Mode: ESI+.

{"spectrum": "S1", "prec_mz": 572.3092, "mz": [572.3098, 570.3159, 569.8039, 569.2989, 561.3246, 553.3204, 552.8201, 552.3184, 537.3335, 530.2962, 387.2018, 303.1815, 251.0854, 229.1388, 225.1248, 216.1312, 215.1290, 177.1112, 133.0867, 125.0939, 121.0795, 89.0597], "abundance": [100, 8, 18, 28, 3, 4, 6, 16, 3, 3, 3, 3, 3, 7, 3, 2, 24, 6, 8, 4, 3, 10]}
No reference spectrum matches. No confident formula. Mass differences fit C2H2O to 530.2962. Fragments with one fitting formula: 89.0597 C4H9O2+. Elutes at 236 s.

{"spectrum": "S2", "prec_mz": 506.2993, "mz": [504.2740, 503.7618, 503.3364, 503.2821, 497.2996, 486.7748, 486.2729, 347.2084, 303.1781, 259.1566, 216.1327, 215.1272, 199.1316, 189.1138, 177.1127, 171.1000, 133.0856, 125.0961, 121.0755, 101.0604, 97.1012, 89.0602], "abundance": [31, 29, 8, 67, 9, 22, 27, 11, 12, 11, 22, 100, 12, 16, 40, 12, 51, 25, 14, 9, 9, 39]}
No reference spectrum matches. No confident formula. Fragments with one fitting formula: 133.0856 C6H13O3+, 125.0961 C8H13O+, 121.0755 C7H9N2+, 97.1012 C7H13+, 89.0602 C4H9O2+. Elutes at 233 s.

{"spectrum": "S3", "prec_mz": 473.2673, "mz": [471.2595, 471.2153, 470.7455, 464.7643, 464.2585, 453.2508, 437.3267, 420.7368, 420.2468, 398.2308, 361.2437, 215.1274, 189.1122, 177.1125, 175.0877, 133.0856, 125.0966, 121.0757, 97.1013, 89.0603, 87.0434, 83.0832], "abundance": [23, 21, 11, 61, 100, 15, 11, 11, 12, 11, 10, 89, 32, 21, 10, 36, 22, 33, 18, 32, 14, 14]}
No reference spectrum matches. No confident formula. Fragments with one fitting formula: 133.0856 C6H13O3+, 125.0966 C8H13O+, 121.0757 C7H9N2+, 97.1013 C7H13+, 89.0603 C4H9O2+, 87.0434 C4H7O2+. Elutes at 230 s.

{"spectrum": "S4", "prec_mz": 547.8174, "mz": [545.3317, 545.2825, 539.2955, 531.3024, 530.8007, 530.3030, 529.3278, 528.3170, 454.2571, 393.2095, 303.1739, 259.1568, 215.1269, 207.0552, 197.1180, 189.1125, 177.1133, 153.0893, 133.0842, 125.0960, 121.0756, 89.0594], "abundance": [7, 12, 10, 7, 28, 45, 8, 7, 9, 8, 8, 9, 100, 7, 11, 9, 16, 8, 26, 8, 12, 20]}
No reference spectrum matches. No confident formula. Fragments with one fitting formula: 125.0960 C8H13O+, 121.0756 C7H9N2+, 89.0594 C4H9O2+. Elutes at 236 s.

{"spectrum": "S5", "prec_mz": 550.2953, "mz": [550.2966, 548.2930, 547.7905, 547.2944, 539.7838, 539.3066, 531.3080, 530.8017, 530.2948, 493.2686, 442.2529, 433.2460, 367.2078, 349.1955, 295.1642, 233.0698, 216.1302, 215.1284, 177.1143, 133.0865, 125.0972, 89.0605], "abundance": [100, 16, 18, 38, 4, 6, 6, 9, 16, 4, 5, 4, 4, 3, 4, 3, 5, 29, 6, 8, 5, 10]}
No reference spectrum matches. No confident formula. Elutes at 235 s.

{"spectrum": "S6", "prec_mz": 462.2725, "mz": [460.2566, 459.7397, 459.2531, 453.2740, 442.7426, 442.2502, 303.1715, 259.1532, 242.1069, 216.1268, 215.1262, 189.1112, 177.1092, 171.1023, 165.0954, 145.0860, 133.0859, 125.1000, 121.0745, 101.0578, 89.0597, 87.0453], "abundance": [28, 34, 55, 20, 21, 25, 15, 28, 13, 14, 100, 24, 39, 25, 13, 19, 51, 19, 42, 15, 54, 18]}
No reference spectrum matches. No confident formula. Fragments with one fitting formula: 145.0860 C7H13O3+, 133.0859 C6H13O3+, 89.0597 C4H9O2+. Elutes at 229 s.

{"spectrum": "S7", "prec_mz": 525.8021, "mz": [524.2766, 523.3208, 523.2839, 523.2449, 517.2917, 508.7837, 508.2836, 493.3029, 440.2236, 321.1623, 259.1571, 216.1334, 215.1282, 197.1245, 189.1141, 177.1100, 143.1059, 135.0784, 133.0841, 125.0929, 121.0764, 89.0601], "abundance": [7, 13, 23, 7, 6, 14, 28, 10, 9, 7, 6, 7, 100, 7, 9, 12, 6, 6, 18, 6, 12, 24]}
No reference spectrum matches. No confident formula. Fragments with one fitting formula: 121.0764 C7H9N2+, 89.0601 C4H9O2+. Elutes at 234 s.

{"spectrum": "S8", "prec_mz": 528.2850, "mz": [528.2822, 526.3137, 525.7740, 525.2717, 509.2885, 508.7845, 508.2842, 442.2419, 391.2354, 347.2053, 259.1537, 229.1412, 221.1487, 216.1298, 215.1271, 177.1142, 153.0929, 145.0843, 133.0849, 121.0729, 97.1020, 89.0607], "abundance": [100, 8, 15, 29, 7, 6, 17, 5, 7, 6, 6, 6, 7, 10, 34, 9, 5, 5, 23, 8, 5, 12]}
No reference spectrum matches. No confident formula. Elutes at 234 s.

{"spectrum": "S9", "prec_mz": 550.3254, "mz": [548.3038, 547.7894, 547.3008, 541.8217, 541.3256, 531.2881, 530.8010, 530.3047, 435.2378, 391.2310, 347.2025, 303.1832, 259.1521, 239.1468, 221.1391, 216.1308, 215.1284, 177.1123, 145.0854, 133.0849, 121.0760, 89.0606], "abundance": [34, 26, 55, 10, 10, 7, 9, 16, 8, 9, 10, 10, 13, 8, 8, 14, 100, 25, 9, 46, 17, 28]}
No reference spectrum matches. No confident formula. Fragments with one fitting formula: 121.0760 C7H9N2+. Elutes at 236 s.

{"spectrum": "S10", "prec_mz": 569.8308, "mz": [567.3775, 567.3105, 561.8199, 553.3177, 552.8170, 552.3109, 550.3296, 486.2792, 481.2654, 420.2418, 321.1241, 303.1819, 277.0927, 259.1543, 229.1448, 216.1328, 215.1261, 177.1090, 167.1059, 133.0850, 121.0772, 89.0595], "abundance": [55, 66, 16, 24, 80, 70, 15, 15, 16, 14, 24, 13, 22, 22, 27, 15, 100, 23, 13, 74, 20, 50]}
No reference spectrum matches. No confident formula. Fragments with one fitting formula: 89.0595 C4H9O2+. Elutes at 236 s.

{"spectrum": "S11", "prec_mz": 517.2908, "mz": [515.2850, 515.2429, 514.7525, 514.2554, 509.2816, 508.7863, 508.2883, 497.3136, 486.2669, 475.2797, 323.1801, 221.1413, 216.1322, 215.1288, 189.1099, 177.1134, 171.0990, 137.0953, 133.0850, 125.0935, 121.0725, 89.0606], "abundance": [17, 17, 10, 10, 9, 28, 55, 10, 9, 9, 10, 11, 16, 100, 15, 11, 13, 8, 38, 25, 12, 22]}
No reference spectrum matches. No confident formula. Elutes at 233 s.

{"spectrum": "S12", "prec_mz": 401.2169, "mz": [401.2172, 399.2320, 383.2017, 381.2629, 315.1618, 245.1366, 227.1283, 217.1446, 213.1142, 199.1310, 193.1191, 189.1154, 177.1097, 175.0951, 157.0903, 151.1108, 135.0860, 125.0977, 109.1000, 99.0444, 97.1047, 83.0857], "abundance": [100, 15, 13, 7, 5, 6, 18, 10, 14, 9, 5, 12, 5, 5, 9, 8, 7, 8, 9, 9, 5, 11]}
Best ion formula, uncertain: C20H33O8+. Elutes at 237 s.

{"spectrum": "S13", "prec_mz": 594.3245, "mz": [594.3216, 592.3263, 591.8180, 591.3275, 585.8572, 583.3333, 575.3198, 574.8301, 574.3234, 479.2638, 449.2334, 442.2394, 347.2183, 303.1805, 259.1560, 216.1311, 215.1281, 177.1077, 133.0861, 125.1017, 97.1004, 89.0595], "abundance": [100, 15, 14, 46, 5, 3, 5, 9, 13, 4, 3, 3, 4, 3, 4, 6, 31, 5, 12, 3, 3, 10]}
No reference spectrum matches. No confident formula. Fragments with one fitting formula: 133.0861 C6H13O3+, 97.1004 C7H13+, 89.0595 C4H9O2+. Elutes at 238 s.

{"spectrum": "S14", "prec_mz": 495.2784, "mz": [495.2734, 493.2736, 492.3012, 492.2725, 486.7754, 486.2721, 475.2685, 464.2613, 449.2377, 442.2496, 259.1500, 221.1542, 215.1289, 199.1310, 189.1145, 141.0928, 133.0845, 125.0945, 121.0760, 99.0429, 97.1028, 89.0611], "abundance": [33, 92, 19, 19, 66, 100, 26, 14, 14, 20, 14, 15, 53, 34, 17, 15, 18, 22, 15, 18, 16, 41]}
Best ion formula, uncertain: C23H43O11+. A better scan would help confirm this. Much of the strong signal is not assigned to this ion. Elutes at 231 s.

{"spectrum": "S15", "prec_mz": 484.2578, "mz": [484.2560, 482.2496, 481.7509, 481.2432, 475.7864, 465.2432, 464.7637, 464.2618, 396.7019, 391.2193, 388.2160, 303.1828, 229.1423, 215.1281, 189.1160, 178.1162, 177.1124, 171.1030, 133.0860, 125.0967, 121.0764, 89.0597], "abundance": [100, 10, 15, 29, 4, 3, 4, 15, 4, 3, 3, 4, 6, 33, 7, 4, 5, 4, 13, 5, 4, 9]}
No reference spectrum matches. No confident formula. Fragments with one fitting formula: 133.0860 C6H13O3+, 121.0764 C7H9N2+, 89.0597 C4H9O2+. Elutes at 230 s.

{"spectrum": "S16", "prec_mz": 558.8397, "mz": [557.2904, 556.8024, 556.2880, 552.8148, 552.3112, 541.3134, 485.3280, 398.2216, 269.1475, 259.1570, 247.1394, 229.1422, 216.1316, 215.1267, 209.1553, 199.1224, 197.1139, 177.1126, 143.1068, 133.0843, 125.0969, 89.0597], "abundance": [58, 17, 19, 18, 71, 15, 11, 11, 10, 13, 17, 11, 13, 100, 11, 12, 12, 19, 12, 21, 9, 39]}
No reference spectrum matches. No confident formula. Fragments with one fitting formula: 143.1068 C8H15O2+, 89.0597 C4H9O2+. Elutes at 237 s.

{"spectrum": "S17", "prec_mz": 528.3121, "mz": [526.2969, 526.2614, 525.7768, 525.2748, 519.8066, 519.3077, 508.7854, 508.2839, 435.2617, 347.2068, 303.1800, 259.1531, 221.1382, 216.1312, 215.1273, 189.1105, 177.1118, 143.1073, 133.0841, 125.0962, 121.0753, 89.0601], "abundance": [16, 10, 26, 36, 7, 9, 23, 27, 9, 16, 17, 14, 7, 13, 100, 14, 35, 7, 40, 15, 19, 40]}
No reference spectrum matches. No confident formula. Fragments with one fitting formula: 125.0962 C8H13O+, 121.0753 C7H9N2+, 89.0601 C4H9O2+. Elutes at 234 s.

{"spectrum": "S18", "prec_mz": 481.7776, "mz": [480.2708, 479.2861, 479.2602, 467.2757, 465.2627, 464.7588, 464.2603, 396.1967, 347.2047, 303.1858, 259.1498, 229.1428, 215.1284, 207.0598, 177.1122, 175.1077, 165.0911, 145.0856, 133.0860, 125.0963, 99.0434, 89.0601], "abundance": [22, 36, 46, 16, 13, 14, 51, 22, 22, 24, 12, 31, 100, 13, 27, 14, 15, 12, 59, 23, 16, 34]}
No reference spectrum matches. No confident formula. Fragments with one fitting formula: 165.0911 C10H13O2+, 145.0856 C7H13O3+, 133.0860 C6H13O3+, 125.0963 C8H13O+, 89.0601 C4H9O2+. Elutes at 230 s.

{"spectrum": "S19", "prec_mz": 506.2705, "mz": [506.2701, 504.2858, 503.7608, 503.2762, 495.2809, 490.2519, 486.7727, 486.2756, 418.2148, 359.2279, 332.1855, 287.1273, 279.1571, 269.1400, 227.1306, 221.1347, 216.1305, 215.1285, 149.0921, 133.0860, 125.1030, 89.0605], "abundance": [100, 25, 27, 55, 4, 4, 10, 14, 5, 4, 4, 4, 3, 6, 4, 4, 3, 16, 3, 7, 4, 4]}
Best ion formula, uncertain: C25H41NNaO8+. This ion alone may not settle the call. Elutes at 231 s.

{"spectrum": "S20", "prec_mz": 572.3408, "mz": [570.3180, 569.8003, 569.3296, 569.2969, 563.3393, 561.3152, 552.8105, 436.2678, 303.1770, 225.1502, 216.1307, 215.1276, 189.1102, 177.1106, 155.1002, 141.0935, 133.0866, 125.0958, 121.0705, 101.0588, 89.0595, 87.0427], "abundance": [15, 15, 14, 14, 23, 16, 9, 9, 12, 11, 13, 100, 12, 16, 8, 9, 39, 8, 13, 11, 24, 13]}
[M+H]+ of C24H49N3O12; best candidate, uncertain: [N-]=[N+]=NCCOCCOCCOCCOCCOCCOCCOCCOCCOCCOCCOCCO. A better scan would help confirm this. (p = 0.68). Elutes at 238 s.
Candidates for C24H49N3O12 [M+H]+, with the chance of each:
[N-]=[N+]=NCCOCCOCCOCCOCCOCCOCCOCCOCCOCCOCCOCCO (0.68)
other (0.32)
Assigned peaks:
225.1502: C16H19N+•
215.1276: C11H19O4+
133.0866: C6H13O3+
125.0958: C8H13O+
101.0588: C5H9O2+
89.0595: C4H9O2+

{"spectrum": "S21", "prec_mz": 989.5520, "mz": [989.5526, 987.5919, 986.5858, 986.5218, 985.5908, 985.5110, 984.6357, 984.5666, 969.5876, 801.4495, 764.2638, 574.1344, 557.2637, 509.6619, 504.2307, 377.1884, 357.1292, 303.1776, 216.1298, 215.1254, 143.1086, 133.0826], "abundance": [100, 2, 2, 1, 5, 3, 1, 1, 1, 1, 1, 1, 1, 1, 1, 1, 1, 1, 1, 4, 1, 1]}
Best ion formula, uncertain: C46H85O22+. This ion alone may not settle the call. Elutes at 232 s.

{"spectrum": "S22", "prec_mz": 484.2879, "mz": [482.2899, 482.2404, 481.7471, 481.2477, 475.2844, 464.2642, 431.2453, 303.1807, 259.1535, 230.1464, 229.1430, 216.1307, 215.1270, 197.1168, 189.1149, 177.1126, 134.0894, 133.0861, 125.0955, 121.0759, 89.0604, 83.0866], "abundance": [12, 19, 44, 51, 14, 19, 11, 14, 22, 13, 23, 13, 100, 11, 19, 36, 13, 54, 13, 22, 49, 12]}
Best ion formula, uncertain: C25H42NO8+. A better scan would help confirm this. (p = 0.73). Elutes at 231 s.
Assigned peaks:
303.1807: C15H27O6+ (loss of C10H15NO2)
259.1535: C13H23O5+
229.1430: C12H21O4+
215.1270: C11H19O4+
197.1168: C11H17O3+
189.1149: C12H15NO+•
177.1126: C8H17O4+
133.0861: C6H13O3+
125.0955: C8H13O+
89.0604: C4H9O2+
